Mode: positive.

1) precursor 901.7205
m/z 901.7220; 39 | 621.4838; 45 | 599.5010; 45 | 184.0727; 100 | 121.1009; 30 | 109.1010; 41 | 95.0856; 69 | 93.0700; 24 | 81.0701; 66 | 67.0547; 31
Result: Low-mass fragments fit 109.1010 C8H13+, 95.0856 C7H11+, 93.0700 C7H9+, 81.0701 C6H9+, 67.0547 C5H7+. Eluted at 10.5 min.

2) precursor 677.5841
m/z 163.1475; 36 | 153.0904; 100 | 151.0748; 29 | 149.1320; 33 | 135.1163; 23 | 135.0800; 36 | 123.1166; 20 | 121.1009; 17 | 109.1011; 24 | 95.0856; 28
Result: Likely formula C46H76O3 ([M+H]+, ion C46H77O3+). (p = 0.71). Eluted at 10.5 min.
Annotated peaks: 95.0856 C7H11+; 109.1011 C8H13+; 135.0800 C9H11O+; 135.1163 C10H15+; 149.1320 C11H17+; 151.0748 C9H11O2+; 153.0904 C9H13O2+; 163.1475 C12H19+
Chance of each structure for C46H76O3 [M+H]+: CCCCCCCCCCCCCCCCCC(=O)Oc1cc2c(c(C)c1C)OC(C)(CCC=C(C)CCC=C(C)CCC=C(C)C)CC2 (in silico): 0.14; CC(C)=CCCC(C)=CCCC(C)=CCCC(=O)Oc1c(C)c(C)c2c(c1C)CCC(C)(CCCC(C)CCCC(C)CCCC(C)C)O2: 0.04; none of these: 0.82

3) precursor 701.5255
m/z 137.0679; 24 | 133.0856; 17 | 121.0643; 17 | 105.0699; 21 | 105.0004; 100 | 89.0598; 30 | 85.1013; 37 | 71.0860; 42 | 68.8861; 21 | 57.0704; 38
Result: Low-mass fragments fit 105.0699 C8H9+, 89.0598 C4H9O2+, 85.1013 C6H13+, 71.0860 C5H11+, 57.0704 C4H9+. Commonly read as 89.0598 (polyethylene glycol unit), though other structures fit. Eluted at 10.4 min.

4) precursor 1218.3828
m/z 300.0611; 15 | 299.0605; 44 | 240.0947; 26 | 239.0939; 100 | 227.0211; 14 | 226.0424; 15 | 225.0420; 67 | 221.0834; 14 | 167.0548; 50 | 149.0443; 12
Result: Likely siloxane background ion. (p = 0.95). Eluted at 10.7 min.

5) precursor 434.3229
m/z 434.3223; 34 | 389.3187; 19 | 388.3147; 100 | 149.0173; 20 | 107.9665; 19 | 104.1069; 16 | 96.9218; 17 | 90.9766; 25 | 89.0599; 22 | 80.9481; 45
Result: Low-mass fragments fit 104.1069 C5H14NO+, 89.0599 C4H9O2+. Commonly read as 104.1069 (choline), 89.0599 (polyethylene glycol unit), though other structures fit. Eluted at 10.4 min.

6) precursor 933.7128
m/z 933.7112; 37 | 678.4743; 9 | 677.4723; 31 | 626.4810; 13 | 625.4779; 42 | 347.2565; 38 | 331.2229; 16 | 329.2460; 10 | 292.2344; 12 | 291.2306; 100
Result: Tentative composition C57H98NaO8+. The call may need more than this one scan. (p = 0.51). Eluted at 10.3 min.
Annotated peaks: 331.2229 C19H32NaO3+; 625.4779 C38H66NaO5+; 677.4723 C41H66NaO6+; 933.7112 precursor

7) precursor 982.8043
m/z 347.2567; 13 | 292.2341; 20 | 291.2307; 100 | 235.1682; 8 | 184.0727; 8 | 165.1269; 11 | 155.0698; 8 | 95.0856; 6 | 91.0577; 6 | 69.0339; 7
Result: Low-mass fragments fit 95.0856 C7H11+, 69.0339 C4H5O+. Eluted at 10.3 min.

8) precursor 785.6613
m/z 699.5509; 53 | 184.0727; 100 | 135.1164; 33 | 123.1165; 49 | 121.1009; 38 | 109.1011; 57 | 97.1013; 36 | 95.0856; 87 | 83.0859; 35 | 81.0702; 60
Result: Low-mass fragments fit 135.1164 C10H15+, 109.1011 C8H13+, 97.1013 C7H13+, 95.0856 C7H11+, 83.0859 C6H11+, 81.0702 C6H9+. Eluted at 10.6 min.

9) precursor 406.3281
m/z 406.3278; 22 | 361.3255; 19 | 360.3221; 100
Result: Tentative composition C23H45NNaO3+. Another ion of the same compound would help confirm this. (p = 0.85). Eluted at 10.4 min.
Annotated peaks: 360.3221 C22H43NNaO+; 406.3278 precursor

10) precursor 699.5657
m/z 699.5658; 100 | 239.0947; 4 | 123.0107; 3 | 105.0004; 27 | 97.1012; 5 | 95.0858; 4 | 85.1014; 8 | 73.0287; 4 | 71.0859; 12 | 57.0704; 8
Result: Tentative composition C46H76NaO3+. Another ion of the same compound would help confirm this. (p = 0.68). Eluted at 10.5 min.
Annotated peaks: 57.0704 C4H9+; 71.0859 C5H11+; 73.0287 C3H5O2+; 85.1014 C6H13+; 95.0858 C7H11+; 97.1012 C7H13+; 699.5658 precursor

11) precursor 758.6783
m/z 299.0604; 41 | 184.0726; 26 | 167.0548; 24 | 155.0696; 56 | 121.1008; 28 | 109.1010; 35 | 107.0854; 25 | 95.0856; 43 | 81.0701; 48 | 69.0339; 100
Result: Low-mass fragments fit 109.1010 C8H13+, 107.0854 C8H11+, 95.0856 C7H11+, 81.0701 C6H9+, 69.0339 C4H5O+. Eluted at 10.4 min.

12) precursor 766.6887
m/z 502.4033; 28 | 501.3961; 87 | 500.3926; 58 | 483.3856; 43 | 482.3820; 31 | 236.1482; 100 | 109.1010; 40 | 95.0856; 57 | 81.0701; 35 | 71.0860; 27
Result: Tentative composition C47H92NO6+. (p = 0.57). Eluted at 10.4 min.
Annotated peaks: 71.0860 C5H11+; 81.0701 C6H9+; 95.0856 C7H11+; 109.1010 C8H13+; 236.1482 C10H22NO5+; 482.3820 C28H52NO5+; 500.3926 C28H54NO6+

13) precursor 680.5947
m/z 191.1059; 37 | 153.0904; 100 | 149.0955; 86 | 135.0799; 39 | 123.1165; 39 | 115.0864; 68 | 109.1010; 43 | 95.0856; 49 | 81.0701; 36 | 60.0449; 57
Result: Low-mass fragments fit 115.0864 C5H11N2O+, 109.1010 C8H13+, 95.0856 C7H11+, 81.0701 C6H9+, 60.0449 C2H6NO+. Eluted at 10.3 min.

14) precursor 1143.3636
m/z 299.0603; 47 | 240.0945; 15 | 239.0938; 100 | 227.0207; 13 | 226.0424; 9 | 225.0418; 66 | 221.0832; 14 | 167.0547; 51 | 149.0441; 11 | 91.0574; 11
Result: Likely siloxane background ion. (p = 0.95). Eluted at 10.4 min.

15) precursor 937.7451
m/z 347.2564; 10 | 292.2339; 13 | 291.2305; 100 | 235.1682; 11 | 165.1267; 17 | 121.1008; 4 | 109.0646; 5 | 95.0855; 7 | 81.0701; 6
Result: Low-mass fragments fit 95.0855 C7H11+, 81.0701 C6H9+. Eluted at 10.3 min.

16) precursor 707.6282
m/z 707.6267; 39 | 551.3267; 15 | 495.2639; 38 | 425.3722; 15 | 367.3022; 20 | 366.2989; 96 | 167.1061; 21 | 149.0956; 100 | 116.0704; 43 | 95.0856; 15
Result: Tentative formulas, best first: C43H83N2O5+ 0.15. Low-mass fragments fit 116.0704 C5H10NO2+, 95.0856 C7H11+. Eluted at 10.6 min.

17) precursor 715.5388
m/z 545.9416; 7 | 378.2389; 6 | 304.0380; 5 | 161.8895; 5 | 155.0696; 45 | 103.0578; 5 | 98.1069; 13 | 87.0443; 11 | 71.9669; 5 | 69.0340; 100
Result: Tentative composition C46H76KO3+. Another ion of the same compound would help confirm this. (p = 0.66). Eluted at 10.5 min.
Annotated peaks: 69.0340 C4H5O+; 87.0443 C4H7O2+; 155.0696 C8H11O3+

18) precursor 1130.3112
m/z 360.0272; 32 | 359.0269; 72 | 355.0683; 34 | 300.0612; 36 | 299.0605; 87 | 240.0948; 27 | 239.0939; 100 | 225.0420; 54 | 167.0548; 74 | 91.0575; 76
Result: Likely siloxane background ion. (p = 0.95). Eluted at 10.3 min.

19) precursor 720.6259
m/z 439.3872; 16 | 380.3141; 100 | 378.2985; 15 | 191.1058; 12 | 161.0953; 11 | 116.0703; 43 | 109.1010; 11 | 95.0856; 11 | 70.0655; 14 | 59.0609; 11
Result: Tentative formulas, best first: C48H82NO3+ 0.72. Under C48H82NO3+: fragments: 380.3141 C23H42NO3+, 378.2985 C23H40NO3+, 191.1058 C12H15O2+, 161.0953 C11H13O+, 109.1010 C8H13+, 95.0856 C7H11+. Eluted at 10.5 min.

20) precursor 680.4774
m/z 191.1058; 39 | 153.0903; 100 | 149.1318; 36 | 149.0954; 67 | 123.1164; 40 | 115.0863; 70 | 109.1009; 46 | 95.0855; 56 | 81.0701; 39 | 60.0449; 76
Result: Tentative composition C42H67NO4P+. Another ion of the same compound would help confirm this. (p = 0.75). Eluted at 10.3 min.
Annotated peaks: 81.0701 C6H9+; 95.0855 C7H11+; 109.1009 C8H13+; 149.0954 C10H13O+; 149.1318 C11H17+

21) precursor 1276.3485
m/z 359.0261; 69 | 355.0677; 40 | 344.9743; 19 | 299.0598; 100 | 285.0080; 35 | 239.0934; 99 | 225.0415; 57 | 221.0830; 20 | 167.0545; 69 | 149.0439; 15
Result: Likely siloxane background ion. (p = 0.95). Eluted at 10.4 min.

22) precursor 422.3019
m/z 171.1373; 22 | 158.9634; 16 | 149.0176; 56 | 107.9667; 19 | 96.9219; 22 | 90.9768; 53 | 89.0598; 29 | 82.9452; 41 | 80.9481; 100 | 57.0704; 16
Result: Low-mass fragments fit 89.0598 C4H9O2+, 57.0704 C4H9+. Commonly read as 89.0598 (polyethylene glycol unit), though other structures fit. Eluted at 10.3 min.

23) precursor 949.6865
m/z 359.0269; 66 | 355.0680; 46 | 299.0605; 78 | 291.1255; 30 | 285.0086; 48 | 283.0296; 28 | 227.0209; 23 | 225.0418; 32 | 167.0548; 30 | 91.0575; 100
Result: Unassigned. Eluted at 10.4 min.

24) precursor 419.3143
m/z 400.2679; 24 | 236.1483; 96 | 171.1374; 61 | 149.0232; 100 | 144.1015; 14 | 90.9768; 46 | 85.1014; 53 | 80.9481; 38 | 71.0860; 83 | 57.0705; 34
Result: Low-mass fragments fit 85.1014 C6H13+, 71.0860 C5H11+, 57.0705 C4H9+. Eluted at 10.7 min.

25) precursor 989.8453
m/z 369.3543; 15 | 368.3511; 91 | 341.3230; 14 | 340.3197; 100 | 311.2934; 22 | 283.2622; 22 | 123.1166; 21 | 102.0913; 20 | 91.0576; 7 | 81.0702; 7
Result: Low-mass fragments fit 102.0913 C5H12NO+, 81.0702 C6H9+. Eluted at 10.6 min.

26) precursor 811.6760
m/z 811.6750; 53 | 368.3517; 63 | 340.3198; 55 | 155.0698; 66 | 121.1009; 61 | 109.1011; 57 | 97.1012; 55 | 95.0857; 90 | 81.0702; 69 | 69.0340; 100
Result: Tentative composition C50H92NaO6+. Eluted at 10.7 min.
Annotated peaks: 69.0340 C4H5O+; 81.0702 C6H9+; 95.0857 C7H11+; 97.1012 C7H13+; 109.1011 C8H13+; 155.0698 C8H11O3+; 811.6750 precursor

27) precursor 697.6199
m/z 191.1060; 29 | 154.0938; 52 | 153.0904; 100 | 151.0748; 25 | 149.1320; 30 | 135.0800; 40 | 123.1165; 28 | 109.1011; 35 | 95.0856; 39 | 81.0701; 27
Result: Low-mass fragments fit 149.1320 C11H17+, 109.1011 C8H13+, 95.0856 C7H11+, 81.0701 C6H9+. Eluted at 10.5 min.

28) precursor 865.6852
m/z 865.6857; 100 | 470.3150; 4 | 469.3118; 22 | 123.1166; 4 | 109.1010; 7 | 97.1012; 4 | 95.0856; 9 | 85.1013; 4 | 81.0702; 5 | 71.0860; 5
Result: Tentatively CCCCCCCCCCCCCCCCCC(=O)OCC1OC(OC2CCC3(C)C(=CCC4C3CCC3(C)C(C(C)CCC(CC)C(C)C)CCC43)C2)C(O)C(O)C1O or a related isomer (C53H94O7, [M+Na]+). (p = 0.59). Eluted at 10.5 min.
Annotated peaks: 71.0860 C5H11+; 81.0702 C6H9+; 85.1013 C6H13+; 95.0856 C7H11+; 97.1012 C7H13+; 109.1010 C8H13+; 865.6857 precursor
Chance of each structure for C53H94O7 [M+Na]+: CCCCCCCCCCCCCCCCCC(=O)OCC1OC(OC2CCC3(C)C(=CCC4C3CCC3(C)C(C(C)CCC(CC)C(C)C)CCC43)C2)C(O)C(O)C1O: 0.59; CCCCCCCCCCCCCCCCCCC(=O)OCC1OC(OC2CCC3(C)C(=CCC4C3CCC3(C)C(C(C)CCC(C)C(C)C)CCC43)C2)C(O)C(O)C1O: 0.04; none of these: 0.37

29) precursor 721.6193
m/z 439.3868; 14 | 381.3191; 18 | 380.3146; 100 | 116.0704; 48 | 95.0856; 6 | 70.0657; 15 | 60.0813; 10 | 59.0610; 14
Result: Low-mass fragments fit 116.0704 C5H10NO2+, 95.0856 C7H11+, 70.0657 C4H8N+, 60.0813 C3H10N+, 59.0610 C2H7N2+. Commonly read as 70.0657 (proline immonium), though other structures fit. Eluted at 10.5 min.

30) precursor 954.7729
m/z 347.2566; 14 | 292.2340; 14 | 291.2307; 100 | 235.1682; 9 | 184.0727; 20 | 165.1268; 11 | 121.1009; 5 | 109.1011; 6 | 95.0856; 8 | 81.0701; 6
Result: Tentative composition C59H104NO8+. (p = 0.65). Eluted at 10.3 min.
Annotated peaks: 81.0701 C6H9+; 95.0856 C7H11+; 109.1011 C8H13+; 165.1268 C11H17O+; 184.0727 C9H12O4+•; 235.1682 C15H23O2+; 291.2307 C19H31O2+; 347.2566 C22H35O3+

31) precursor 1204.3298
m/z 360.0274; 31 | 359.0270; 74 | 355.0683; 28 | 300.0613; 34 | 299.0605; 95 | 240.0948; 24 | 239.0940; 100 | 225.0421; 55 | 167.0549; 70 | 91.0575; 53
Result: Likely siloxane background ion. (p = 0.95). Eluted at 10.6 min.

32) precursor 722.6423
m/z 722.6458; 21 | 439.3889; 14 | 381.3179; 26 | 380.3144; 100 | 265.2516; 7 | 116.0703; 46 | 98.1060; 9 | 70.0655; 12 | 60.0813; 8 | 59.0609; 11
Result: Low-mass fragments fit 116.0703 C5H10NO2+, 70.0655 C4H8N+, 60.0813 C3H10N+, 59.0609 C2H7N2+. Eluted at 10.5 min.

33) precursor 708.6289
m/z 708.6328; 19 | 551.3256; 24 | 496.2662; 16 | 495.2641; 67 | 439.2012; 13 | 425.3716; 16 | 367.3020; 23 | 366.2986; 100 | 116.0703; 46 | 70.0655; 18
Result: Low-mass fragments fit 116.0703 C5H10NO2+, 70.0655 C4H8N+. Commonly read as 70.0655 (proline immonium), though other structures fit. Eluted at 10.4 min.

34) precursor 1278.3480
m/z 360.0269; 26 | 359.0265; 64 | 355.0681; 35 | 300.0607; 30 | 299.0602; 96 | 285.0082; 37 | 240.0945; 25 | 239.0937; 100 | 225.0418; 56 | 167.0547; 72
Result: Likely siloxane background ion. (p = 0.95). Eluted at 10.4 min.

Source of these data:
Organism or sample type: Mus musculus
Acquired on: Q Exactive Plus
Strain: Neuro-2a
Material: cells
Treatment: imidacloprid
Study: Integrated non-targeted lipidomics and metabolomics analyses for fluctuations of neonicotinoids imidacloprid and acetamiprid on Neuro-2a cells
Keywords: imidacloprid, acetamiprid, Neuro-2a cells, lipidomics, metabolomics
MassIVE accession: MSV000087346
